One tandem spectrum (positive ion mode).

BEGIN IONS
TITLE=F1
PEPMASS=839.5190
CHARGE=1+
87.045 53 C4H7O2+
89.056 41
89.061 166 C4H9O2+
98.991 42
103.077 999 C5H11O2+
104.080 55
117.092 83 C6H13O2+
147.104 296
273.330 41
552.228 52
593.595 46
755.024 50
END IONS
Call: Tentative composition C38H79O19+. Another ion of the same compound would help confirm this. (p = 0.78). It comes off at 213 s.

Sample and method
Organism or sample type: Homo sapiens
Acquired on: Q Exactive
Preparation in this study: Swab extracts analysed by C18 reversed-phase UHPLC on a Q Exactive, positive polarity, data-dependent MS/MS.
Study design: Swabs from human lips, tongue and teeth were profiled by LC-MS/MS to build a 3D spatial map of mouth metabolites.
Method: C18 RP-UHPLC, Q Exactive, positive mode
Material: mouth swab
Study: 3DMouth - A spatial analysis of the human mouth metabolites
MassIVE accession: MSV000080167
